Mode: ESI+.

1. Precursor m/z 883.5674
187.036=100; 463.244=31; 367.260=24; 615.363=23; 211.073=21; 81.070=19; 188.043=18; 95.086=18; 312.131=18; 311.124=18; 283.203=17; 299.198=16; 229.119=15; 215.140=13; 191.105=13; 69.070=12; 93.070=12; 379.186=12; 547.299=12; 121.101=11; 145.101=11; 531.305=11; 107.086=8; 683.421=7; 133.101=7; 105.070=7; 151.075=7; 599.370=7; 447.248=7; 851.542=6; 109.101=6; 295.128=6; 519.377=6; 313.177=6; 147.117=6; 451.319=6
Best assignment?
Small ions: 147.117 C11H15+, 145.101 C11H13+, 133.101 C10H13+, 121.101 C9H13+, 109.101 C8H13+, 107.086 C8H11+, 105.070 C8H9+, 95.086 C7H11+, 93.070 C7H9+, 81.070 C6H9+, 69.070 C5H9+. Eluted at 7.9 min.

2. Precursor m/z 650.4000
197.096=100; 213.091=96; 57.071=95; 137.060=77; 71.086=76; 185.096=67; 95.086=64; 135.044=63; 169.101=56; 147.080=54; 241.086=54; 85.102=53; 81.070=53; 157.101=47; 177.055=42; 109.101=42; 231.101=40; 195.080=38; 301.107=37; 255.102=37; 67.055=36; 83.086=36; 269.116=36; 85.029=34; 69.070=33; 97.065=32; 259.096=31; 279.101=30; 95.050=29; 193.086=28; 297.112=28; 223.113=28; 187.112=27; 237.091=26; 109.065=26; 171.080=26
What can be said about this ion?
Small ions: 169.101 C13H13+, 157.101 C12H13+, 109.101 C8H13+, 109.065 C7H9O+, 97.065 C6H9O+, 95.086 C7H11+, 95.050 C6H7O+, 85.102 C6H13+, 85.029 C4H5O2+, 83.086 C6H11+, 81.070 C6H9+, 71.086 C5H11+, 69.070 C5H9+, 67.055 C5H7+, 57.071 C4H9+. Eluted at 8.0 min.

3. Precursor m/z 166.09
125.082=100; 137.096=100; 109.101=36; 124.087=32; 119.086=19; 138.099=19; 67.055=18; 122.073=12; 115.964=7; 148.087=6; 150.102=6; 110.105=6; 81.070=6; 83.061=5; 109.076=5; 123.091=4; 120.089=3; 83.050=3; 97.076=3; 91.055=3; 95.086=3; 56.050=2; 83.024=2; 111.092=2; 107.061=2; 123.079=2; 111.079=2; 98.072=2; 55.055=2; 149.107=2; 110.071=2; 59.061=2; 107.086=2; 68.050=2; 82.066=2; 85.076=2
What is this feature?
Not annotated. Eluted at 9.0 min.

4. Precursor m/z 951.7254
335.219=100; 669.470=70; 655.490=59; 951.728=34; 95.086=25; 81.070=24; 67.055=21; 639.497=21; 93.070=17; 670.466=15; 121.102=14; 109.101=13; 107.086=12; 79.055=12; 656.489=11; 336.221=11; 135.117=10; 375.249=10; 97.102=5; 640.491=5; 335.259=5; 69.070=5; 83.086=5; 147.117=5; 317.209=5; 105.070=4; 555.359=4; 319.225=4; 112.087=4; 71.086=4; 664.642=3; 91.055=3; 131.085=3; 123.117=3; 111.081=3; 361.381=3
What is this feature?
Small ions: 135.117 C10H15+, 121.102 C9H13+, 109.101 C8H13+, 107.086 C8H11+, 97.102 C7H13+, 95.086 C7H11+, 93.070 C7H9+, 81.070 C6H9+, 79.055 C6H7+, 67.055 C5H7+. Eluted at 10.6 min.

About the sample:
Sample origin: Euphorbiaceae
Mass spectrometer: Q-Exactive Plus
Study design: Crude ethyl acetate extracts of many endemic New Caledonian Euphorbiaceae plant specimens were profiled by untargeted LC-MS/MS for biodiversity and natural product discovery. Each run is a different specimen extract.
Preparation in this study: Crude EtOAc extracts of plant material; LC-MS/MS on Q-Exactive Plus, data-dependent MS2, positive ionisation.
Setting: New Caledonia
Extract: ethyl acetate
Material: plant crude extract
Method: Q-Exactive Plus, ddMS2, positive mode
Project: New Caledonian Euphorbiaceae part2
